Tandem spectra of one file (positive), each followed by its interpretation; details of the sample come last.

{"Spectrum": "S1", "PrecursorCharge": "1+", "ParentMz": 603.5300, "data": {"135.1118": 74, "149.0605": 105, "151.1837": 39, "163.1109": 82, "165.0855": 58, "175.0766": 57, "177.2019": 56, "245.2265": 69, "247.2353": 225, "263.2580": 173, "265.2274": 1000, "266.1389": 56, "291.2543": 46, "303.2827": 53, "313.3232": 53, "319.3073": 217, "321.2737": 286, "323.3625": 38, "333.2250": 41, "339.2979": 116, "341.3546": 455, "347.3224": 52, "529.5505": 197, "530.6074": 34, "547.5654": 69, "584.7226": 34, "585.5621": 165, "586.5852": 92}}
The ion is C39H71O4+. A better scan would help confirm this. Some main peaks are unassigned, so the spectrum may be mixed. Elutes at 62.3 min.

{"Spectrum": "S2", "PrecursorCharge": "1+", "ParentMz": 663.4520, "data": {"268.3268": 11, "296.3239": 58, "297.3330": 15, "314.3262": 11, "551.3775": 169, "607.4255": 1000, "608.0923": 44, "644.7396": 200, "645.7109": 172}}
Tentatively Tris(2,4-di-tert-butylphenyl)phosphate, CC(C)(C)c1ccc(OP(=O)(Oc2ccc(C(C)(C)C)cc2C(C)(C)C)Oc2ccc(C(C)(C)C)cc2C(C)(C)C)c(C(C)(C)C)c1 or a related isomer (C42H63O4P, [M+H]+). A better scan would help confirm this. Estimated probability 0.66. Elutes at 62.5 min.
Peak assignments: 607.4255: C39H60O3P+ loss of C3H4O
Possible structures for C42H63O4P [M+H]+ (probability): Tris(2,4-di-tert-butylphenyl)phosphate, CC(C)(C)c1ccc(OP(=O)(Oc2ccc(C(C)(C)C)cc2C(C)(C)C)Oc2ccc(C(C)(C)C)cc2C(C)(C)C)c(C(C)(C)C)c1: 28%; tris(2,5-ditert-butylphenyl) phosphate, CC(C)(C)c1ccc(C(C)(C)C)c(OP(=O)(Oc2cc(C(C)(C)C)ccc2C(C)(C)C)Oc2cc(C(C)(C)C)ccc2C(C)(C)C)c1: 3%; none of these: 69%

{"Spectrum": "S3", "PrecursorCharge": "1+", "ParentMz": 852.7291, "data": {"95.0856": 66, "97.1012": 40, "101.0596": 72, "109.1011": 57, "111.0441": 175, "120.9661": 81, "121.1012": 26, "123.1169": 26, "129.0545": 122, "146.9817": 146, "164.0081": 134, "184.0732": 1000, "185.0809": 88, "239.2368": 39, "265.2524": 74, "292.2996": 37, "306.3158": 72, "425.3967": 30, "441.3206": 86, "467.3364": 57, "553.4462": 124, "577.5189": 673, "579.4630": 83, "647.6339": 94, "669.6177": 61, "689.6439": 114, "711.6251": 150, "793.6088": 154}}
Fragments with one fitting formula: 129.0545 C6H9O3+, 111.0441 C6H7O2+, 109.1011 C8H13+, 101.0596 C5H9O2+, 95.0856 C7H11+. Formula: undetermined. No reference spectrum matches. Elutes at 61.6 min.

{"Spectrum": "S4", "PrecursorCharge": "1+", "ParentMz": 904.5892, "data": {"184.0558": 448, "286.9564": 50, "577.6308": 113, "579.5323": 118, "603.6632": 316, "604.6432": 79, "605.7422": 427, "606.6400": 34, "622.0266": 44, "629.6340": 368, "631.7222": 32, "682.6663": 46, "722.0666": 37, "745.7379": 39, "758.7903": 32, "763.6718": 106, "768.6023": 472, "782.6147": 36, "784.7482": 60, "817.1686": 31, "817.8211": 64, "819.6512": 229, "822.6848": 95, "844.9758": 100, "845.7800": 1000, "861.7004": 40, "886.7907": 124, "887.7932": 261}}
Tentative composition C47H87NO13P+. A better scan would help confirm this. Some main peaks are unassigned, so the spectrum may be mixed. Elutes at 62.0 min.

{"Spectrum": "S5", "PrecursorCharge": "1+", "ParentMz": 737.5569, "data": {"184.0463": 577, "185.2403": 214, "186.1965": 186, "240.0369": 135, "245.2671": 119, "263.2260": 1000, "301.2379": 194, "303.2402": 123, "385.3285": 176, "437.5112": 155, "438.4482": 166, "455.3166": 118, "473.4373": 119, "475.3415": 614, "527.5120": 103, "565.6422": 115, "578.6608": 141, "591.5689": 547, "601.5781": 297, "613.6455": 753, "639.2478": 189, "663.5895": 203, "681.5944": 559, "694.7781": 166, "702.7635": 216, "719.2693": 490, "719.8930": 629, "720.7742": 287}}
Tentative composition C42H78N2O6P+. A better scan would help confirm this. Elutes at 62.2 min.

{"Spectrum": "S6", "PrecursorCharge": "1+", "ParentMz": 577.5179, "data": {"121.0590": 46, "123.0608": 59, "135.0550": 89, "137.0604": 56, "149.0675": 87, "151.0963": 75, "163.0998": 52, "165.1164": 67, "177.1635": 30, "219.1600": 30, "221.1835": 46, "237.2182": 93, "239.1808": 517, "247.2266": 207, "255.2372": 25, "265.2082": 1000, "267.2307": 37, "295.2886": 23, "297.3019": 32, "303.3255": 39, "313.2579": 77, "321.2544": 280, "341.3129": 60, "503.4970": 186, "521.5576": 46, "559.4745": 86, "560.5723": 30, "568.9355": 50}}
Tentative composition C37H69O4+. A better scan would help confirm this. Elutes at 61.8 min.

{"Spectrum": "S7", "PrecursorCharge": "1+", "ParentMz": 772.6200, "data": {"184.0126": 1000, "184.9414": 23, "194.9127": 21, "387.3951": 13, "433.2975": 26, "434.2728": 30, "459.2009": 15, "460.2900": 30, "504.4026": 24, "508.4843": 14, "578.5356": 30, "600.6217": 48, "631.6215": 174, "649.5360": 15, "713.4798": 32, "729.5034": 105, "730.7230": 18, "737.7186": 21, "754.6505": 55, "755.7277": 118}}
A weak lead: PC 36:0, C44H88NO8P, [M+H-H2O]+. Estimated probability 0.55. Elutes at 62.4 min.

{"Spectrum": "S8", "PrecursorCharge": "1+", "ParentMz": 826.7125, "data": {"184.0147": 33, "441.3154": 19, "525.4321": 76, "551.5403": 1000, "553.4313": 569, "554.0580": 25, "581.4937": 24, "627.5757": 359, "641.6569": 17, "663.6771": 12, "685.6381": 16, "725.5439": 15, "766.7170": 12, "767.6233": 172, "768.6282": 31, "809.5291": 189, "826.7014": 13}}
The ion is C49H96NO8+. Class: Glycerolipids. A better scan would help confirm this. Estimated probability 0.93. Elutes at 62.1 min.
Peak assignments: 551.5403: C36H71O3+; 553.4313: C32H59NO6+•

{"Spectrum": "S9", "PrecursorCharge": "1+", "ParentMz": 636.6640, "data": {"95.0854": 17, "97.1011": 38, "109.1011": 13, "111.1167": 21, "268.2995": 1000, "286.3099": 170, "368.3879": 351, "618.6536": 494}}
Tentatively N-[(2S,3R)-3-hydroxyoctadecan-2-yl]tetracosanamide, CCCCCCCCCCCCCCCCCCCCCCCC(=O)NC(C)C(O)CCCCCCCCCCCCCCC or a related isomer (C42H85NO2, [M+H]+). Estimated probability 0.53. Elutes at 62.6 min.
Peak assignments: 268.2995: C18H38N+; 286.3099: C18H40NO+; 368.3879: C24H50NO+; 618.6536: C42H84NO+ loss of H2O
Possible structures for C42H85NO2 [M+H]+ (probability): N-[(2S,3R)-3-hydroxyoctadecan-2-yl]tetracosanamide, CCCCCCCCCCCCCCCCCCCCCCCC(=O)NC(C)C(O)CCCCCCCCCCCCCCC: 53%; N-(1-hydroxyoctadecan-2-yl)tetracosanamide, CCCCCCCCCCCCCCCCCCCCCCCC(=O)NC(CO)CCCCCCCCCCCCCCCC: 5%; none of these: 42%

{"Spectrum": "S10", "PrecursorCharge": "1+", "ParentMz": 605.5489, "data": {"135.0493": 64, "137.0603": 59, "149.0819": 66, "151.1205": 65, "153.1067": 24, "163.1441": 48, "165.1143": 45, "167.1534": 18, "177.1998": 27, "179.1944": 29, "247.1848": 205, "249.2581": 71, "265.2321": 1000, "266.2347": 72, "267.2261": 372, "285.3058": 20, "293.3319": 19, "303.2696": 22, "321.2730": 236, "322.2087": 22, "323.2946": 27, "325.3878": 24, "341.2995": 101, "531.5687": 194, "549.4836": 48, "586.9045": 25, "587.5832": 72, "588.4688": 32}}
The ion is C39H73O4+. A better scan would help confirm this. Some main peaks are unassigned, so the spectrum may be mixed. Elutes at 62.4 min.

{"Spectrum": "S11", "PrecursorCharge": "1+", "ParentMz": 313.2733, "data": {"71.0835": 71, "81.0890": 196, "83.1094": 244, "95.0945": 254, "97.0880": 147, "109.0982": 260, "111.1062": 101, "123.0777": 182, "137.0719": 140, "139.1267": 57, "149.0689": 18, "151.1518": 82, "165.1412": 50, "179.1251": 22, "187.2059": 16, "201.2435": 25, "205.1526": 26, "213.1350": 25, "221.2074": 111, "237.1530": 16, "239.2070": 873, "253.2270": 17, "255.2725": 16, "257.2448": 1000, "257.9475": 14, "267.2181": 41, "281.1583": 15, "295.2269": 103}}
The ion is C19H37O3+. A better scan would help confirm this. Some main peaks are unassigned, so the spectrum may be mixed. Elutes at 62.6 min.

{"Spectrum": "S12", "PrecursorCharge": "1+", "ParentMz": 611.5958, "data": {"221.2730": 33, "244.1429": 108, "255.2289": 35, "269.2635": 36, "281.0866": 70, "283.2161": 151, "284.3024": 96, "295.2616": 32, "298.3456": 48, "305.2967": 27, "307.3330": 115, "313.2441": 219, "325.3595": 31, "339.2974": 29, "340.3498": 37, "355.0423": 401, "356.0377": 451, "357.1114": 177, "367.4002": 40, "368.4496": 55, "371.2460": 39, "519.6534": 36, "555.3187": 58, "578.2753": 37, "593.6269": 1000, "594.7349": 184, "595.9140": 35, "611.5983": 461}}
Tentative composition C39H79O4+. A better scan would help confirm this. Some main peaks are unassigned, so the spectrum may be mixed. Elutes at 62.5 min.

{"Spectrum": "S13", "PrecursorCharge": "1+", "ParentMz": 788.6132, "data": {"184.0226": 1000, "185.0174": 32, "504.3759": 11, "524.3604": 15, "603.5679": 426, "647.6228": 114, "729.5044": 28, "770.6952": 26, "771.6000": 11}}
The ion is C44H87NO8P+. A better scan would help confirm this. Elutes at 61.9 min.

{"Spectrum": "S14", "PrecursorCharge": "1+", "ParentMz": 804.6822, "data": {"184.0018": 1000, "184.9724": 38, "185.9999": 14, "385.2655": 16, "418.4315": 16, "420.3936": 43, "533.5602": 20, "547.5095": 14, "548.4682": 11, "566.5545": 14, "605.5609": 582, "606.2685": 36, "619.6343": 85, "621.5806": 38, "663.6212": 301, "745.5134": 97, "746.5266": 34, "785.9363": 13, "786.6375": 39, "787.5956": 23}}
Tentative composition C46H95NO7P+. A better scan would help confirm this. Elutes at 61.5 min.

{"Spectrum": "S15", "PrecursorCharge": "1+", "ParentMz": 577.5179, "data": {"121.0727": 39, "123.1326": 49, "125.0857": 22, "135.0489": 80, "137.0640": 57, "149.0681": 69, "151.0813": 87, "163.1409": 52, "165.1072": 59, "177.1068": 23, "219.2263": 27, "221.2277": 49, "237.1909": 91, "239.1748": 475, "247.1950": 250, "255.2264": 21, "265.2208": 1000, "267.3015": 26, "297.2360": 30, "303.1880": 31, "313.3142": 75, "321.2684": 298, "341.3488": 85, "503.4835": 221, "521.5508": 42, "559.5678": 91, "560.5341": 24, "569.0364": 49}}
Tentative composition C37H69O4+. A better scan would help confirm this. Some main peaks are unassigned, so the spectrum may be mixed. Elutes at 62.8 min.

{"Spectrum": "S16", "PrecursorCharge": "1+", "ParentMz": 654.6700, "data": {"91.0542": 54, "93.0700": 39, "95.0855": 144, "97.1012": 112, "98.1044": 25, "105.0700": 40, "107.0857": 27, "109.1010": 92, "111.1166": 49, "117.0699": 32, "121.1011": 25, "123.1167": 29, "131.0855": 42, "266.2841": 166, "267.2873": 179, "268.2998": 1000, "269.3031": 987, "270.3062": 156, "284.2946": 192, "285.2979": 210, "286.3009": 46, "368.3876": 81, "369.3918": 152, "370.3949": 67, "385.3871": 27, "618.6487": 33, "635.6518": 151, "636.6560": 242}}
Fragments with one fitting formula: 109.1010 C8H13+, 97.1012 C7H13+, 95.0855 C7H11+, 91.0542 C7H7+. Formula: undetermined. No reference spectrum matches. Elutes at 61.6 min.

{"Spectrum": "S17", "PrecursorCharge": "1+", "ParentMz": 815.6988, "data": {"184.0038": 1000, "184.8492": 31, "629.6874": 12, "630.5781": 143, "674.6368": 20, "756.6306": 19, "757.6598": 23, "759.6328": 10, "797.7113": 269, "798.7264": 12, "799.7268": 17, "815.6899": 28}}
Tentative composition C47H96N2O6P+. Elutes at 61.5 min.

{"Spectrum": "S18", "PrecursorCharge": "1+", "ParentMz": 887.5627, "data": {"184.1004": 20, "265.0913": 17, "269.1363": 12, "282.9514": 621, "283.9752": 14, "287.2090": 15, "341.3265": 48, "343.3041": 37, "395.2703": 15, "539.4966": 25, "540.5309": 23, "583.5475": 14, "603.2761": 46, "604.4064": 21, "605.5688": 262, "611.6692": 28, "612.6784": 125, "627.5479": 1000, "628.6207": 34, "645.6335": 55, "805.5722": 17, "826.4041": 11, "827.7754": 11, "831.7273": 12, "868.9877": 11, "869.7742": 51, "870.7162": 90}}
The ion is C45H85NaO13P+. A better scan would help confirm this. Elutes at 62.7 min.

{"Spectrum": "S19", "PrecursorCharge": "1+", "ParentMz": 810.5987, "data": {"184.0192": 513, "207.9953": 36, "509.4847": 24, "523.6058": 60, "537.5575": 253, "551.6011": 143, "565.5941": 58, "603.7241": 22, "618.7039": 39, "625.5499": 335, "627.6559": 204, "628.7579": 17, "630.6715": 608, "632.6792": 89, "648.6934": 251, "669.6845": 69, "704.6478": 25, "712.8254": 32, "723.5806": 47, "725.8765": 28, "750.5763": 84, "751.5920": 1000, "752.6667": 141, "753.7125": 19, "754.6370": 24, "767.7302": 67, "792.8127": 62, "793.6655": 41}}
Tentative composition C46H85NO8P+. Elutes at 61.5 min.

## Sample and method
Organism: Homo sapiens
MS platform: LTQ Orbitrap Velos
Preparation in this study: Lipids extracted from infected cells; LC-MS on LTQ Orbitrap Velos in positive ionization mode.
Run details: material: cells; dose: MOI 5; strain: 2B4; time: 0 h post-infection; method: lipidomics, positive ionization, LTQ Orbitrap Velos; treatment: icSARS-CoV delta ORF6 mutant infection
Study: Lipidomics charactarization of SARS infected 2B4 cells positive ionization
